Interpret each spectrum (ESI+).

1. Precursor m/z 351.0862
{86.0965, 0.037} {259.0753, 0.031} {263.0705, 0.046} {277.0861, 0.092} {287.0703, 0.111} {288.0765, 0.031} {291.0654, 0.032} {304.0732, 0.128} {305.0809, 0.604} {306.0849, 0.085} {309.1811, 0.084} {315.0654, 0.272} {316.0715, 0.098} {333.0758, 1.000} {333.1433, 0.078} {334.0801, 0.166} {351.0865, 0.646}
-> Losses from the precursor: H2O to 333.0758, 2 H2O to 315.0654, CH2O2 to 305.0809, CH2O2 + H2O to 287.0703. Assigned ions: 333.0758 C20H13O5+, 305.0809 C19H13O4+. Ion C20H15O6+, likely [M+H]+ of C20H14O6; structure open. Elutes at 3.9 min.
Candidates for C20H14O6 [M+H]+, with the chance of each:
- 4,7,8,9,10-pentahydroxy-8,9-dihydro-7H-perylen-3-one, O=C1C=Cc2c3ccc(O)c4c3c(c3ccc(O)c1c23)C(O)C(O)C4O (0.23)
- Stemphyltoxin II, O=C1CCC2(O)c3c(ccc(O)c31)-c1ccc(O)c3c1C2C1OC1C3=O (0.20)
- Alteichin, O=C1CC(O)C2c3c(ccc(O)c31)-c1ccc(O)c3c1C2(O)C=CC3=O (0.16)
- none of these (0.41)

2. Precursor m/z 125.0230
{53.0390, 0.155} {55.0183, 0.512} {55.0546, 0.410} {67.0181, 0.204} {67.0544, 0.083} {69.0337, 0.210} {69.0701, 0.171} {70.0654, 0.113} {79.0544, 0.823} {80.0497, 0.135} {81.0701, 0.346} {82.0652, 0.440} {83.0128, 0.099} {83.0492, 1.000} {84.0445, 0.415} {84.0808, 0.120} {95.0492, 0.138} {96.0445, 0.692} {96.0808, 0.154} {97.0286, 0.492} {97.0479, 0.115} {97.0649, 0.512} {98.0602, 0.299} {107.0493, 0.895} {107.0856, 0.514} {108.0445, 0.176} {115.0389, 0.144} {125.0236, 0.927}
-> Losses from the precursor: CO to 97.0286. By mass alone: 97.0286 C5H5O2+, 69.0337 C4H5O+, 55.0183 C3H3O+. Elutes at 4.0 min.

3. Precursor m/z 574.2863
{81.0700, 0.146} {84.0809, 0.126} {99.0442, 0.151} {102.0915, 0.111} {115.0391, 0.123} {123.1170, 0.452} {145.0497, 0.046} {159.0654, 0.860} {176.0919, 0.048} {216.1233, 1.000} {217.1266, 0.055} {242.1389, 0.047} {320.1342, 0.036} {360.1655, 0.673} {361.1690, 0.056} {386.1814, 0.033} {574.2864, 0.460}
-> Assigned ions: 360.1655 C16H26NO8+, 216.1233 C10H18NO4+, 159.0654 C7H11O4+. Tentative composition C27H44NO12+. Elutes at 4.0 min.

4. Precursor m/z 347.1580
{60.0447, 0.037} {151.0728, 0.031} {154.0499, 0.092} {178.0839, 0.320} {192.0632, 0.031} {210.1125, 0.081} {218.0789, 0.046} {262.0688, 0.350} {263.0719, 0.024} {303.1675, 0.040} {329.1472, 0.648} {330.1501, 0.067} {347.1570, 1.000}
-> Losses from the precursor: H2O to 329.1472. Tentative composition C16H24N2NaO5+. Another ion of the same compound would help confirm this. Elutes at 4.0 min.

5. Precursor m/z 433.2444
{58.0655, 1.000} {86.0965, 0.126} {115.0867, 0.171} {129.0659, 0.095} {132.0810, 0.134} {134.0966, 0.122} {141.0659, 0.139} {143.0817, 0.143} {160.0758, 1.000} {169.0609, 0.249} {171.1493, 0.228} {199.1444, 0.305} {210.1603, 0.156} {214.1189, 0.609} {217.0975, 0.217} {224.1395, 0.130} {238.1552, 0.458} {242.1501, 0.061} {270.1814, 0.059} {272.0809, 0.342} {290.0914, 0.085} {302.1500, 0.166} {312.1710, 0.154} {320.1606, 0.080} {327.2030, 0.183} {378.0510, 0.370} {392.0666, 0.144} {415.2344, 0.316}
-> Losses from the precursor: H2O to 415.2344. Assigned ions: 415.2344 C22H31N4O4+, 238.1552 C12H20N3O2+, 214.1189 C9H16N3O3+, 199.1444 C10H19N2O2+, 160.0758 C10H10NO+, 58.0655 C3H8N+. [M+H]+ of C22H32N4O5; a weak lead is CC(C)CC1NC(=O)C(C)N(C)C(=O)CNC(=O)C(C(O)c2ccccc2)N(C)C1=O or something close to it. Likely class: Carboxylic acids and derivatives. Elutes at 4.1 min.
Candidates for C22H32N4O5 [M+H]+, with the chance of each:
- CC(C)CC1NC(=O)C(C)N(C)C(=O)CNC(=O)C(C(O)c2ccccc2)N(C)C1=O (0.65)
- none of these (0.35)

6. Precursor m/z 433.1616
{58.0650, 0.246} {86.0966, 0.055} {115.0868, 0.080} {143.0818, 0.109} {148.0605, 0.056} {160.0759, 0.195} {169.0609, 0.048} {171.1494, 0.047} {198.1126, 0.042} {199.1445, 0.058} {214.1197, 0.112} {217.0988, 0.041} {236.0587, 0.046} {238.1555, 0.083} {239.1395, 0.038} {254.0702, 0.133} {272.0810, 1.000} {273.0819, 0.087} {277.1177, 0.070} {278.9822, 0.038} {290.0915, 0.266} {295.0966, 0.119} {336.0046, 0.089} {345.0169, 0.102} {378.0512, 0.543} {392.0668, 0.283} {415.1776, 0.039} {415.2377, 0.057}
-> By mass alone: 143.0818 C6H11N2O2+, 115.0868 C5H11N2O+, 58.0650 C3H8N+. Elutes at 4.1 min.

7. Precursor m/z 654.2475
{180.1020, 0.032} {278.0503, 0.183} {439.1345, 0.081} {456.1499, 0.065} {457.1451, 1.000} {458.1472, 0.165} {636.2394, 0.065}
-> No confident match or formula. Elutes at 3.9 min.

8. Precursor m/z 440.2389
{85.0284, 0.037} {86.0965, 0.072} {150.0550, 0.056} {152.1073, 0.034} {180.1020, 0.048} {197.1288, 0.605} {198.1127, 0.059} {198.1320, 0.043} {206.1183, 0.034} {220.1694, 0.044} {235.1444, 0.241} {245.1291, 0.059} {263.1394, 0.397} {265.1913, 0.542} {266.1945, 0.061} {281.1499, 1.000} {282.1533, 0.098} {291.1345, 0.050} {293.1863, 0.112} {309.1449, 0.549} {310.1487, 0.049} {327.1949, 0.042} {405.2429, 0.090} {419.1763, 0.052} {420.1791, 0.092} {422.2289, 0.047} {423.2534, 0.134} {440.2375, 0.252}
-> By mass alone: 86.0965 C5H12N+. Ranked ion formulas (unconfirmed): C21H34N3O7+ 0.52. Top candidate: [M+H]+ of C21H33N3O7. Elutes at 4.1 min.

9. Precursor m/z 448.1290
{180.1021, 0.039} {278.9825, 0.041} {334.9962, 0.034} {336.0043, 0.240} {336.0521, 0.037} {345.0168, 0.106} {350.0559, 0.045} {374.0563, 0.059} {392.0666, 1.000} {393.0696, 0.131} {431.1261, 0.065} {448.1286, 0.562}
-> Reads as metal adduct ion. Elutes at 4.1 min.

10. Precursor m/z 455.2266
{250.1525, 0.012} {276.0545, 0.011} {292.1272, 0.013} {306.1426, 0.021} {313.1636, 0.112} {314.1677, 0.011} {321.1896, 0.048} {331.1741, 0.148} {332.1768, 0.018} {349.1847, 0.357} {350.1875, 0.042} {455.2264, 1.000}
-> [M+Na]+ of C22H32N4O5; a weak lead is CC(C)CC1NC(=O)C(C)N(C)C(=O)CNC(=O)C(C(O)c2ccccc2)N(C)C1=O or something close to it. Elutes at 4.1 min.
Candidates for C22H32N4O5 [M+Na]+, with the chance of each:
- CC(C)CC1NC(=O)C(C)N(C)C(=O)CNC(=O)C(C(O)c2ccccc2)N(C)C1=O (0.52)
- none of these (0.48)

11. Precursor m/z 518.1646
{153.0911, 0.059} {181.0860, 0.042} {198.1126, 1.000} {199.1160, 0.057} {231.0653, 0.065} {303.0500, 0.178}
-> By mass alone: 153.0911 C9H13O2+. Ranked ion formulas (unconfirmed): C25H28NO11+ 0.20. Elutes at 4.0 min.

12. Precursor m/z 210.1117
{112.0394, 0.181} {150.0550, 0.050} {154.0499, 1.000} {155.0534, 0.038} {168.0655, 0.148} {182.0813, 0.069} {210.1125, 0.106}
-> Losses from the precursor: C3H6 to 168.0655, C4H8 to 154.0499. Ion C11H16NO3+, likely [M+H]+ of C11H15NO3; structure open. Elutes at 4.1 min.

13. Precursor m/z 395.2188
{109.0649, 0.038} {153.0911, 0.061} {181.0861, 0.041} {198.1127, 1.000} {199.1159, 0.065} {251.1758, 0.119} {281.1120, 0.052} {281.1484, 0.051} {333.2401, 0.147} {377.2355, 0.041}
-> Tentative composition C20H31N2O6+. Elutes at 4.1 min.

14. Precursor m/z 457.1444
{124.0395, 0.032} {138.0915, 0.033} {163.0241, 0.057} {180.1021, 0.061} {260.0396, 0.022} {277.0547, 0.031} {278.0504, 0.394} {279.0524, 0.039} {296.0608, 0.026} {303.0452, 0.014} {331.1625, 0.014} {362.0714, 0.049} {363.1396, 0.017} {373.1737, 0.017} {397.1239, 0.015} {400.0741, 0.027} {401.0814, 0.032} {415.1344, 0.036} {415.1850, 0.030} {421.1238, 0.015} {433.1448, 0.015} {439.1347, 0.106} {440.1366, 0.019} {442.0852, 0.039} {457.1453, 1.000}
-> Losses from the precursor: H2O to 439.1347. By mass alone: 138.0915 C8H12NO+, 124.0395 C6H6NO2+. Ranked ion formulas (unconfirmed): C19H25N2O11+ 0.29. Elutes at 3.9 min.

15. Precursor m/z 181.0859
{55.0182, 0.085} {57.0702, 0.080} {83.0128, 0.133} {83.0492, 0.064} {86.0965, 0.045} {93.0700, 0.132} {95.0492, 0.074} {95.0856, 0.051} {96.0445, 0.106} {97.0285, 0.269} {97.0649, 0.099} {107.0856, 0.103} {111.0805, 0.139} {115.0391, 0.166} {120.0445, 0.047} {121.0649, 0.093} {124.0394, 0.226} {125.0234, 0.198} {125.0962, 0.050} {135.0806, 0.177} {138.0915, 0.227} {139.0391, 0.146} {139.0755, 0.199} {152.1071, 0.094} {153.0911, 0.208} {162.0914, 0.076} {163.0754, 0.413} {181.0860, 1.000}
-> Losses from the precursor: H2O to 163.0754, CO to 153.0911, C2H2O to 139.0755, C4H8 to 125.0234. By mass alone: 153.0911 C9H13O2+, 124.0394 C6H6NO2+, 97.0285 C5H5O2+. Elutes at 4.1 min.

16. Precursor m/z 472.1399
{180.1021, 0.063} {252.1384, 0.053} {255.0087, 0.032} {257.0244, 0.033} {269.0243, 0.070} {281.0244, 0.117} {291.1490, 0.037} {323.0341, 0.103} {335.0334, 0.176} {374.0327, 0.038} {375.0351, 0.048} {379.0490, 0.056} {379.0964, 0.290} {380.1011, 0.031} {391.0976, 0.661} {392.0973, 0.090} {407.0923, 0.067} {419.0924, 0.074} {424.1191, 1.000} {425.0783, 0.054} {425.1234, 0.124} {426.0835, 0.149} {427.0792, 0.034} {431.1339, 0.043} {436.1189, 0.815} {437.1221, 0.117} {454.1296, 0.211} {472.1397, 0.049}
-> Losses from the precursor: H2O to 454.1296, 2 H2O to 436.1189. Elutes at 4.1 min.

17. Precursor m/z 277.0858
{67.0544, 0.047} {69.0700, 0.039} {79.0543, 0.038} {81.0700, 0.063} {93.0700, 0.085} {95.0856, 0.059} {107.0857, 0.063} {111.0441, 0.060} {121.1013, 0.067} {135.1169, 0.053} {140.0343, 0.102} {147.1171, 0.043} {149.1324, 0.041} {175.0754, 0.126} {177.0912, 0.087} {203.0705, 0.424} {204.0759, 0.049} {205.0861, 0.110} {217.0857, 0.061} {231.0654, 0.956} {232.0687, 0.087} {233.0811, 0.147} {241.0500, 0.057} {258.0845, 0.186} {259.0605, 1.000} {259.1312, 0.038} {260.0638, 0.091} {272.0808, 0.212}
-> By mass alone: 140.0343 C6H6NO3+, 121.1013 C9H13+, 93.0700 C7H9+. Elutes at 4.1 min.

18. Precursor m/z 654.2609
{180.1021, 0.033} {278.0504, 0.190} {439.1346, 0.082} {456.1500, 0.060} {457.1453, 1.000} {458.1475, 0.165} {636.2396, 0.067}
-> Ranked ion formulas (unconfirmed): C35H41N3NaO6S+ 0.08. Elutes at 4.0 min.

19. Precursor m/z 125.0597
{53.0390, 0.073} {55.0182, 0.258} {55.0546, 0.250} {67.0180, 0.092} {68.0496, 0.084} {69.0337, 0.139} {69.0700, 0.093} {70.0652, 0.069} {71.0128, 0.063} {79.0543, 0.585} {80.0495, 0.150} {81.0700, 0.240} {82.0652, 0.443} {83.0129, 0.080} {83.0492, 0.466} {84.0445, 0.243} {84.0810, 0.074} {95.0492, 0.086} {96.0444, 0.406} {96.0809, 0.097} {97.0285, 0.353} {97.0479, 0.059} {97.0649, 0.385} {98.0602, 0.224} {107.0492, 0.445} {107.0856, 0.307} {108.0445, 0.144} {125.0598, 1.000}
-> Losses from the precursor: H2O to 107.0492, CO to 97.0649, C2H2O to 83.0492, CH2O2 to 79.0543. By mass alone: 107.0492 C7H7O+, 83.0492 C5H7O+, 79.0543 C6H7+. Elutes at 4.1 min.

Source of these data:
Organism: Alternaria
Mass spectrometer: Q Exactive
This injection: extract: ethyl acetate; material: fungal culture extract; method: C18 reverse phase, positive ESI, Q Exactive; time: 3 weeks
Data set: Chemical and Genetic Fungal Diversity
Keywords: LCMS, ALTERNARIA
